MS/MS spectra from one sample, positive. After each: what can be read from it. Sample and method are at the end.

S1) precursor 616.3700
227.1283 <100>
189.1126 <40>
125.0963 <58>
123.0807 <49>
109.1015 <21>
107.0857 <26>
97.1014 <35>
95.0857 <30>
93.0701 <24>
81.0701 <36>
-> Best ion formula, uncertain: C31H54NO11+. Retention time: 3.8 min.
Fragment ions: 227.1283 = C12H19O4+ | 189.1126 = C9H17O4+ | 109.1015 = C8H13+ | 107.0857 = C8H11+ | 97.1014 = C7H13+ | 95.0857 = C7H11+ | 93.0701 = C7H9+ | 81.0701 = C6H9+

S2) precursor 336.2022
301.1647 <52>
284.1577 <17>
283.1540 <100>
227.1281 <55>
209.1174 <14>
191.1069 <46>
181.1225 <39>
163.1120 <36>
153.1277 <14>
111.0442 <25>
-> Tentatively the lipid MG 12:2;O3 (C15H26O7, [M+NH4]+). Retention time: 2.3 min.
Fragment ions: 301.1647 = C15H25O6+ loss of H2O + NH3 | 283.1540 = C15H23O5+ loss of 2 H2O + NH3 | 227.1281 = C12H19O4+ loss of C3H11NO3 | 209.1174 = C12H17O3+ loss of C3H13NO4 | 191.1069 = C12H15O2+ loss of C3H15NO5 | 181.1225 = C11H17O2+ loss of C4H13NO5 | 163.1120 = C11H15O+ loss of C4H15NO6 | 153.1277 = C10H17O+ loss of C5H13NO6 | 111.0442 = C6H7O2+

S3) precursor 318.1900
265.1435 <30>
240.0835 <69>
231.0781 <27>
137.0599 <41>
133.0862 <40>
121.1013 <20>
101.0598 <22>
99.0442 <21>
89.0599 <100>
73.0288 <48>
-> Likely formula C15H24O6 ([M+NH4]+, ion C15H28NO6+). This scan alone may not settle the call. Retention time: 2.1 min.
Fragment ions: 265.1435 = C15H21O4+ loss of 2 H2O + NH3 | 137.0599 = C8H9O2+ loss of C7H19NO4 | 133.0862 = C6H13O3+ loss of C9H15NO3 | 101.0598 = C5H9O2+ | 99.0442 = C5H7O2+ | 89.0599 = C4H9O2+ | 73.0288 = C3H5O2+

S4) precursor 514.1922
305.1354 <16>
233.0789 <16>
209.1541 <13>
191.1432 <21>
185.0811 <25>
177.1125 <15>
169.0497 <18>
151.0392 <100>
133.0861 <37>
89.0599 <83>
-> Tentatively COc1cc(C(=O)OCC2OC(Oc3cc(OC)c(OC)c(OC)c3)C(O)C(O)C2O)ccc1O or a related isomer (C23H28O12, [M+NH4]+). Likely class: Tannins. Retention time: 2.4 min.
Fragment ions: 209.1541 = C13H21O2+ | 191.1432 = C13H19O+ | 185.0811 = C9H13O4+ | 177.1125 = C8H17O4+ | 169.0497 = C8H9O4+ | 151.0392 = C8H7O3+ | 133.0861 = C6H13O3+ | 89.0599 = C4H9O2+

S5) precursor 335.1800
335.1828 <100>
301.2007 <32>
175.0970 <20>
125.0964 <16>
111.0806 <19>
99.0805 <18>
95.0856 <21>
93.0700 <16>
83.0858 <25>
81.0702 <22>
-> By mass alone: 95.0856 C7H11+, 93.0700 C7H9+, 83.0858 C6H11+, 81.0702 C6H9+. No formula scored well. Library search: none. Retention time: 3.4 min.

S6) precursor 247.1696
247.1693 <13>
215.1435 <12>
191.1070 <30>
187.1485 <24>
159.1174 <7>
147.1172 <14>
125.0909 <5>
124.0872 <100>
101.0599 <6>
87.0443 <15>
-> Best ion formula, uncertain: C16H23O2+. May be an in-source fragment. Retention time: 5.0 min.

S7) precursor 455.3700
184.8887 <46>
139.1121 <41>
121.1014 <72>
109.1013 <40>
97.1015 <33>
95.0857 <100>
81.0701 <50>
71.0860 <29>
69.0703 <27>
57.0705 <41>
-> Likely formula C27H50O5 ([M+H]+, ion C27H51O5+). Retention time: 5.3 min.
Fragment ions: 139.1121 = C9H15O+ | 109.1013 = C8H13+ | 97.1015 = C7H13+ | 95.0857 = C7H11+ | 81.0701 = C6H9+ | 71.0860 = C5H11+ | 69.0703 = C5H9+ | 57.0705 = C4H9+

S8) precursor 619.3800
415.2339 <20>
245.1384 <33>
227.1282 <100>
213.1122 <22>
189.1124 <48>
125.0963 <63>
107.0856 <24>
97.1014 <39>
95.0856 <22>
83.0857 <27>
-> Best ion formula, uncertain: C30H55N2O11+. This ion alone may not settle the call. Retention time: 3.4 min.
Fragment ions: 415.2339 = C21H35O8+ | 245.1384 = C12H21O5+ | 227.1282 = C12H19O4+ | 213.1122 = C11H17O4+ | 189.1124 = C9H17O4+ | 107.0856 = C8H11+ | 97.1014 = C7H13+ | 95.0856 = C7H11+ | 83.0857 = C6H11+

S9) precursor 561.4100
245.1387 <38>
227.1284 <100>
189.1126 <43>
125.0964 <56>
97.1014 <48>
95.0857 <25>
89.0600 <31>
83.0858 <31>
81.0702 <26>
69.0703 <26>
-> By mass alone: 97.1014 C7H13+, 95.0857 C7H11+, 89.0600 C4H9O2+, 83.0858 C6H11+, 81.0702 C6H9+, 69.0703 C5H9+. Formula candidates: C29H57N2O8+ (97% of fragment height). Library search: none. Retention time: 4.1 min.

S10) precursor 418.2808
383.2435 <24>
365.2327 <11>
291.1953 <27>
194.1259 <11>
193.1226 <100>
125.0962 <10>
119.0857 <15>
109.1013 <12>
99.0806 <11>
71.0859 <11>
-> Likely formula C21H36O7 ([M+NH4]+, ion C21H40NO7+). Retention time: 3.6 min.
Fragment ions: 383.2435 = C21H35O6+ loss of H2O + NH3 | 365.2327 = C21H33O5+ loss of 2 H2O + NH3 | 291.1953 = C18H27O3+ loss of C3H13NO4 | 193.1226 = C12H17O2+ | 119.0857 = C9H11+ | 109.1013 = C8H13+ | 99.0806 = C6H11O+ | 71.0859 = C5H11+

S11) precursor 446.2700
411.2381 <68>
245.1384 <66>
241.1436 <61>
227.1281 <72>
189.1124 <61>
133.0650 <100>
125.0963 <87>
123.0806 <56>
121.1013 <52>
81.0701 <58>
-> By mass alone: 81.0701 C6H9+. No formula scored well. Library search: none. Retention time: 3.1 min.

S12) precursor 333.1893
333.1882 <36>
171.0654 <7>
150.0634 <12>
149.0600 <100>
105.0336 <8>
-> Formula candidates: C16H29O7+ (78% of fragment height). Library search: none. Retention time: 0.8 min.

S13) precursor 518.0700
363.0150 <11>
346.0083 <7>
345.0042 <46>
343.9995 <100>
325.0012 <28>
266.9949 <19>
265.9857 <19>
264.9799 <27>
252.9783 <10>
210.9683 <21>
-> No formula scored well. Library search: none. Retention time: 1.3 min.

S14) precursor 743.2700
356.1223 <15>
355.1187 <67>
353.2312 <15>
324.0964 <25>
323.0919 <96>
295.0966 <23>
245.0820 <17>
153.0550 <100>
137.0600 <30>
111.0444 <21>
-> No formula scored well. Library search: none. Retention time: 2.9 min.

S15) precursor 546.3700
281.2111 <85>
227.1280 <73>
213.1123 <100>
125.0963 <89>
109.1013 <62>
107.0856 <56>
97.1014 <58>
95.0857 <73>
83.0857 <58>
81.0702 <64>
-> By mass alone: 109.1013 C8H13+, 107.0856 C8H11+, 97.1014 C7H13+, 95.0857 C7H11+, 83.0857 C6H11+, 81.0702 C6H9+. No formula scored well. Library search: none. Retention time: 3.9 min.

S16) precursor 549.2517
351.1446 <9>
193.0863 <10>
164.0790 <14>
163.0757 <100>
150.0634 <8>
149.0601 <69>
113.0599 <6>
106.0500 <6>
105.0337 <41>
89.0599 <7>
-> Likely formula C28H34O10 ([M+NH4]+, ion C28H38NO10+). What was isolated is the M+1 isotope of that ion. Retention time: 4.2 min.

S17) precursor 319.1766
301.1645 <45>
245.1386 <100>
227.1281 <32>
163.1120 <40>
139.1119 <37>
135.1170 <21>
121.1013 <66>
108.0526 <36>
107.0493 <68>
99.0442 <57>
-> Likely formula C15H26O7 ([M+H]+, ion C15H27O7+). Retention time: 2.2 min.
Fragment ions: 301.1645 = C15H25O6+ loss of H2O | 245.1386 = C12H21O5+ loss of C3H6O2 | 227.1281 = C12H19O4+ loss of C3H8O3 | 163.1120 = C11H15O+ loss of C4H12O6 | 139.1119 = C9H15O+ loss of C6H12O6 | 135.1170 = C10H15+ loss of C5H12O7 | 107.0493 = C7H7O+ | 99.0442 = C5H7O2+

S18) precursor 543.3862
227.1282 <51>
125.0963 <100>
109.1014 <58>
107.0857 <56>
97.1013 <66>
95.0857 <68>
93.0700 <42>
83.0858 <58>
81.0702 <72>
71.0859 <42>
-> Best ion formula, uncertain: C30H55O8+. Retention time: 4.2 min.
Fragment ions: 227.1282 = C12H19O4+ | 109.1014 = C8H13+ | 107.0857 = C8H11+ | 97.1013 = C7H13+ | 95.0857 = C7H11+ | 93.0700 = C7H9+ | 83.0858 = C6H11+ | 81.0702 = C6H9+ | 71.0859 = C5H11+

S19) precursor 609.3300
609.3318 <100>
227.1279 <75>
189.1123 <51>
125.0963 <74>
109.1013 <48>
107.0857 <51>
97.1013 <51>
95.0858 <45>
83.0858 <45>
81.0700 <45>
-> By mass alone: 109.1013 C8H13+, 107.0857 C8H11+, 97.1013 C7H13+, 95.0858 C7H11+, 83.0858 C6H11+, 81.0700 C6H9+. Formula candidates: C32H49O11+ (100% of fragment height). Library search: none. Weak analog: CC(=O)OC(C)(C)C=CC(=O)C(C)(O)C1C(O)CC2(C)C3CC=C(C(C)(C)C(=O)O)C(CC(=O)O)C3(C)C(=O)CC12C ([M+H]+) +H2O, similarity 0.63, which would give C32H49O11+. Retention time: 3.7 min.

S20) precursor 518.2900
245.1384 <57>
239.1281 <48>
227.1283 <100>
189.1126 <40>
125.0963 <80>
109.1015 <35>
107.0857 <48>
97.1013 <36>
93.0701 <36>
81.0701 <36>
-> By mass alone: 109.1015 C8H13+, 107.0857 C8H11+, 97.1013 C7H13+, 93.0701 C7H9+, 81.0701 C6H9+. Formula candidates: C32H40NO5+ (95% of fragment height). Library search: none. Retention time: 3.1 min.

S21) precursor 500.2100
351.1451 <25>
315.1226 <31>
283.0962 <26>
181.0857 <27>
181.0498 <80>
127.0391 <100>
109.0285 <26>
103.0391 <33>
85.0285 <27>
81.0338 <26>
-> Likely formula C23H30O11 ([M+NH4]+, ion C23H34NO11+). Retention time: 1.8 min.
Fragment ions: 351.1451 = C18H23O7+ loss of C5H11NO4 | 181.0857 = C10H13O3+ | 181.0498 = C9H9O4+ | 127.0391 = C6H7O3+ | 109.0285 = C6H5O2+ | 103.0391 = C4H7O3+ | 85.0285 = C4H5O2+ | 81.0338 = C5H5O+

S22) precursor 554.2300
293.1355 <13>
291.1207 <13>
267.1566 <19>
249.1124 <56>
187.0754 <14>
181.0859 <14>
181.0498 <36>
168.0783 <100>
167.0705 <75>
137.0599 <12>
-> Likely Rebastinib, CNC(=O)c1cc(Oc2ccc(NC(=O)Nc3cc(C(C)(C)C)nn3-c3ccc4ncccc4c3)c(F)c2)ccn1 or a close isomer (C30H28FN7O3, [M+H]+). Retention time: 2.2 min.
Fragment ions: 291.1207 = C12H15N6O3+ | 187.0754 = C12H11O2+ | 181.0859 = C10H13O3+ | 168.0783 = C4H11FN3O3+ | 167.0705 = C9H11O3+ | 137.0599 = C8H9O2+

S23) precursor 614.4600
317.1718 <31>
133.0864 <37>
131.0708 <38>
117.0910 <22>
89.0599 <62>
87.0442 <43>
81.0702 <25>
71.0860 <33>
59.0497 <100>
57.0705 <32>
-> Best ion formula, uncertain: C34H64NO8+. This ion alone may not settle the call. Retention time: 5.0 min.
Fragment ions: 131.0708 = C6H11O3+ | 117.0910 = C6H13O2+ | 87.0442 = C4H7O2+ | 81.0702 = C6H9+ | 71.0860 = C5H11+ | 59.0497 = C3H7O+ | 57.0705 = C4H9+

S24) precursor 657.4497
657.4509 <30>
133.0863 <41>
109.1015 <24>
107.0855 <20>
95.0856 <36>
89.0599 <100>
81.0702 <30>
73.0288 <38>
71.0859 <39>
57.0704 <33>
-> By mass alone: 109.1015 C8H13+, 107.0855 C8H11+, 95.0856 C7H11+, 89.0599 C4H9O2+, 81.0702 C6H9+, 73.0288 C3H5O2+, 71.0859 C5H11+, 57.0704 C4H9+. Formula candidates: C36H66O8P+ (100% of fragment height). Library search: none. Retention time: 5.3 min.

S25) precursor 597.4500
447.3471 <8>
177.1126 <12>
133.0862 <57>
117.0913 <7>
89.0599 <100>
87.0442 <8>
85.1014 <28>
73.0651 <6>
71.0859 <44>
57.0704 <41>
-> By mass alone: 89.0599 C4H9O2+, 87.0442 C4H7O2+, 85.1014 C6H13+, 73.0651 C4H9O+, 71.0859 C5H11+, 57.0704 C4H9+. Formula candidates: C31H66O8P+ (95% of fragment height). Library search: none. Retention time: 4.6 min.

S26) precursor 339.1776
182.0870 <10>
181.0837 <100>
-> Best ion formula, uncertain: C16H28NaO6+. Retention time: 1.1 min.
Fragment ions: 181.0837 = C8H14NaO3+ loss of C8H14O3

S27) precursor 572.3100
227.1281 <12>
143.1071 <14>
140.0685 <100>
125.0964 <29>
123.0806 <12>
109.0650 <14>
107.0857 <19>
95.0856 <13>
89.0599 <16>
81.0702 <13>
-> By mass alone: 143.1071 C8H15O2+, 107.0857 C8H11+, 95.0856 C7H11+, 89.0599 C4H9O2+, 81.0702 C6H9+. No formula scored well. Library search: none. Retention time: 3.1 min.

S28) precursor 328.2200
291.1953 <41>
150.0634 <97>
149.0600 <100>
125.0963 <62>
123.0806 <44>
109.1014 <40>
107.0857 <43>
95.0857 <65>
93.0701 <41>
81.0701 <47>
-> Composition C18H31O5+; not identified further. What was isolated is the M+1 isotope of that ion. Retention time: 3.0 min.

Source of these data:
Sample origin: Homo sapiens
Mass spectrometer: Q Exactive
Material: arm skin swab
Time: day 1
Method: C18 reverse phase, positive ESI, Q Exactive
Extract: ethanol-water (9:1)
Accession: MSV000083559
